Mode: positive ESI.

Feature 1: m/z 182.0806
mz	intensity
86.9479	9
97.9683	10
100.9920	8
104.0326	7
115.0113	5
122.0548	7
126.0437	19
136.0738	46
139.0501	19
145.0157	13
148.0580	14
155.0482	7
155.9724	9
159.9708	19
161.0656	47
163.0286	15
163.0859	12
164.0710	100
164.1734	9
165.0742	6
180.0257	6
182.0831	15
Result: Ion formula probably C9H12NO3+. Retention 2.3 min.

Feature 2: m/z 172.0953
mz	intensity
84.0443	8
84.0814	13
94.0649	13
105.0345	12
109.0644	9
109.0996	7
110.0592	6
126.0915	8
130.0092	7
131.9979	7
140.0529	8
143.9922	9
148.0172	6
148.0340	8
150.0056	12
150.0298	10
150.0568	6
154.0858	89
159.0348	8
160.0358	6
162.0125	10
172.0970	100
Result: By mass alone: 126.0915 C7H12NO+, 94.0649 C6H8N+, 84.0443 C4H6NO+. Retention 1.9 min.

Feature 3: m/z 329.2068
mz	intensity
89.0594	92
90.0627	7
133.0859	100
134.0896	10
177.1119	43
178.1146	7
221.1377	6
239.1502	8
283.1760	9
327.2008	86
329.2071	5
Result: By mass alone: 133.0859 C6H13O3+, 89.0594 C4H9O2+. Retention 2.4 min.

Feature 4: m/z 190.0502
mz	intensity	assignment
87.0426	3
90.0345	4	C6H4N+
116.0476	7
130.0617	5
139.0181	4
144.0471	13
144.0798	4
162.0539	100	C9H8NO2+ (CO lost)
164.0565	3
173.0824	3
190.0502	93	precursor
Result: Tentatively Kynurenic acid, O=C(O)c1cc(=O)c2ccccc2[nH]1 (C10H7NO3, [M+H]+). Likely class: Quinolines and derivatives. A better scan would help confirm this. Estimated probability 0.60. Retention 2.0 min.
Possible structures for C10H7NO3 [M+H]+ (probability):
- Kynurenic acid, O=C(O)c1cc(=O)c2ccccc2[nH]1 0.60
- 8-hydroxy-2-quinolinecarboxylic acid, O=C(O)c1ccc2cccc(O)c2n1 0.05
- other 0.35

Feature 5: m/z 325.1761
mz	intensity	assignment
86.0956	1
101.0579	4
110.0708	2
129.0987	1
164.7920	1
189.1057	4
207.1136	28	C11H15N2O2+
208.1154	3
225.1240	3	C11H17N2O3+
226.1389	1
265.1546	1	C14H21N2O3+ (C2H4O2 lost)
280.1657	13
281.1780	1
282.1478	1
293.3441	1
325.1756	100	precursor
Result: C16H25N2O5+; most likely C16H24N2O5 as [M+H]+. No structure assigned. A better scan would help confirm this. Estimated probability 0.77. Retention 2.2 min.

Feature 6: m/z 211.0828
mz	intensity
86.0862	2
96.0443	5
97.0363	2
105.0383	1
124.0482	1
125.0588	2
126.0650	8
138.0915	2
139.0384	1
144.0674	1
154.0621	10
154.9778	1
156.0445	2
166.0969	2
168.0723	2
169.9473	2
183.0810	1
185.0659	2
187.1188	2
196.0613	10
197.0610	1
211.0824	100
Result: Ion formula C8H11N4O3+; adduct and structure open. Retention 2.0 min.

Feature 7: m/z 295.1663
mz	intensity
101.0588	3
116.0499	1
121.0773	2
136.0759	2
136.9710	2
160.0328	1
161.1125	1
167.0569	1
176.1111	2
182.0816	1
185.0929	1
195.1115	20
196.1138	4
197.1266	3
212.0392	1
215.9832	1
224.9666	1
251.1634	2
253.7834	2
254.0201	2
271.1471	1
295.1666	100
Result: Ion formula probably C15H23N2O4+. A better scan would help confirm this. Retention 2.3 min.

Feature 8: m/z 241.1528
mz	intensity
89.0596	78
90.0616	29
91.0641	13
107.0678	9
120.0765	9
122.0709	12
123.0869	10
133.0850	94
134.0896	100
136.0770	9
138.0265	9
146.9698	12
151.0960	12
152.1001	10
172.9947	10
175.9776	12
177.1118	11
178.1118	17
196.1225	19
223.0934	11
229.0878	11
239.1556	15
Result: By mass alone: 89.0596 C4H9O2+. Retention 1.9 min.

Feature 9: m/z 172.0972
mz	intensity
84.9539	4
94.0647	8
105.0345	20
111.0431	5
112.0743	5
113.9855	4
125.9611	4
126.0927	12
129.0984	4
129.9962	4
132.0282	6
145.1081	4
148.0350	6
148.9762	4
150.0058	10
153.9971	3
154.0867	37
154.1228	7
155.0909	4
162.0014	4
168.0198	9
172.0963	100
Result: C8H14NO3+; most likely C8H13NO3 as [M+H]+. No structure assigned. Retention 1.9 min.

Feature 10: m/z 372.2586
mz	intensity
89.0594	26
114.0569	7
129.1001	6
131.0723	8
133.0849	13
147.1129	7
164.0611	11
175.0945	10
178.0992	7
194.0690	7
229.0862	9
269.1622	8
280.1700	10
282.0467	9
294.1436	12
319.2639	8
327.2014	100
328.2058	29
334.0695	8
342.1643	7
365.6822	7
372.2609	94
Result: Losses from the precursor: C2H7N to 327.2014. By mass alone: 147.1129 C6H15N2O2+, 89.0594 C4H9O2+. Retention 2.3 min.

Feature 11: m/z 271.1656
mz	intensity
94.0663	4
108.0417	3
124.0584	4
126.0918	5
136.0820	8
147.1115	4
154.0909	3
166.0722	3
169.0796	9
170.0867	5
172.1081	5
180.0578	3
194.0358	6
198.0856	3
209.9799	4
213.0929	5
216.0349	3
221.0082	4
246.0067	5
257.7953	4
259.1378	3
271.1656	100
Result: Ion formula probably C13H23N2O4+. Another ion of the same compound would help confirm this. Retention 2.2 min.

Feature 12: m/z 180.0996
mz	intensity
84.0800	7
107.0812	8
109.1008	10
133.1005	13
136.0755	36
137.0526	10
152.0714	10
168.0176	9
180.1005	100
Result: Ion formula probably C8H15NNaO2+. A better scan would help confirm this. Retention 2.3 min.

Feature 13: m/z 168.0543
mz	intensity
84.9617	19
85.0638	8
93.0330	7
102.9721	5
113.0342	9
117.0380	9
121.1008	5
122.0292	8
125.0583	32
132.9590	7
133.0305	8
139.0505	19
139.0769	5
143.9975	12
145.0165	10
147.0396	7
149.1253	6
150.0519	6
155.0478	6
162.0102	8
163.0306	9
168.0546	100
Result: By mass alone: 139.0505 C6H7N2O2+, 113.0342 C4H5N2O2+. Retention 2.2 min.

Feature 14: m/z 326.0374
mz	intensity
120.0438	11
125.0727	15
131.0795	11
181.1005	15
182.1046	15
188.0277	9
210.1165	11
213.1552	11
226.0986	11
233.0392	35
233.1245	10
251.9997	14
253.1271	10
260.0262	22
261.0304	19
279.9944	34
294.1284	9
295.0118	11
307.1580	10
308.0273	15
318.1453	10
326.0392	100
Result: Ion formula probably C11H12N5O3S2+. Retention 2.1 min.

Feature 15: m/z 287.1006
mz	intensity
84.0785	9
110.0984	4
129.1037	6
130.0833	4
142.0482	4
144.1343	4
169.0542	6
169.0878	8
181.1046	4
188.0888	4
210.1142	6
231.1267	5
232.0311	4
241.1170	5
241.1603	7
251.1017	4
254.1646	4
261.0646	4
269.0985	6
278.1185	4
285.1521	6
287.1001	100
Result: Ion formula C13H16N2NaO4+; adduct and structure open. Another ion of the same compound would help confirm this. Retention 2.1 min.

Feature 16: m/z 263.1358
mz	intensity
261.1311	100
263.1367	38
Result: Ion formula probably C12H20N2NaO3+. Another ion of the same compound would help confirm this. Retention 1.9 min.

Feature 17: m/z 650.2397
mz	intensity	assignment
106.0660	9	C7H8N+
136.0389	19	C7H6NO2+
150.0557	68	C8H8NO2+
168.0638	31
170.0829	15	C11H10N2+•
182.0438	47	C8H8NO4+
188.0908	10	C8H14NO4+
206.1034	10
210.0793	15	C13H10N2O+•
228.0858	13	C10H14NO5+
256.0821	13	C11H14NO6+
274.9361	9
329.1397	14	C22H19NO2+•
427.1386	28
445.1460	100	C18H25N2O11+
446.1396	26	C17H24N3O11+
451.1801	11	C19H31O12+
452.1956	11	C15H34NO14+
461.1862	13	C17H33O14+
534.2273	23	C22H36N3O12+
632.2391	18
650.2410	48	precursor
Result: Ion formula probably C26H40N3O16+. Estimated probability 0.63. Retention 1.8 min.

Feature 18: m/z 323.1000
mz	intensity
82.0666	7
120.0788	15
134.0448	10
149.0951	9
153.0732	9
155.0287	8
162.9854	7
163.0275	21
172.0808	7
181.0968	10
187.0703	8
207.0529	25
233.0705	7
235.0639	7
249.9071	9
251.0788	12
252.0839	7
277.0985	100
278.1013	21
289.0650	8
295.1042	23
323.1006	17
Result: Ion formula probably C11H20N2O7P+. A better scan would help confirm this. Retention 1.8 min.

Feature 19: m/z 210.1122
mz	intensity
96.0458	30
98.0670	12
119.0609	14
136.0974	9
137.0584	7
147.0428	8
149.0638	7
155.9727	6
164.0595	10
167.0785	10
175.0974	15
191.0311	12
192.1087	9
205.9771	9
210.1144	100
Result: By mass alone: 136.0974 C5H14NO3+. Retention 2.1 min.

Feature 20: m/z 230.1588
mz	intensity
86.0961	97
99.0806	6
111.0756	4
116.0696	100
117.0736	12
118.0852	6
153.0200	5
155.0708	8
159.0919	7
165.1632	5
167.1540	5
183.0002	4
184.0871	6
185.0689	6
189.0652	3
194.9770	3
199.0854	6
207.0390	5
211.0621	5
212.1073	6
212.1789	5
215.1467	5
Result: Ion formula probably C11H21N2O3+. The selected precursor is its M+1 isotope peak. Estimated probability 0.70. Retention 1.8 min.

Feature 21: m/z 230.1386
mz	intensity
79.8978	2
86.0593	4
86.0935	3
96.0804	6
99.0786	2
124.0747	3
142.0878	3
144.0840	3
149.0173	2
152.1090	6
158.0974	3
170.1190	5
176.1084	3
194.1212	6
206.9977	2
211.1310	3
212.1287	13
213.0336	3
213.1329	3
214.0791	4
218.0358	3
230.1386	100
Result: Ion formula C11H20NO4+; adduct and structure open. Retention 2.2 min.

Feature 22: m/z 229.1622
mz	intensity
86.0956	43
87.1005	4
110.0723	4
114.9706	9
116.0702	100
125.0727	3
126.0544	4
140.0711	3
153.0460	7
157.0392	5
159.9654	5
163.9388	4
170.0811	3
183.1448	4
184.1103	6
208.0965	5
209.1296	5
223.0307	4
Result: Ion formula probably C12H22NO3+. The selected precursor is its M+1 isotope peak. Estimated probability 0.65. Retention 1.9 min.

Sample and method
Organism: Homo sapiens
Acquired on: maXis
Study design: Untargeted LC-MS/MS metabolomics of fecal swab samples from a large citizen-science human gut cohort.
Material: feces
Clinical group: unhealthy (not otherwise specified)
Extract: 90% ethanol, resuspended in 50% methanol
Project: AmericanGut3K dataset
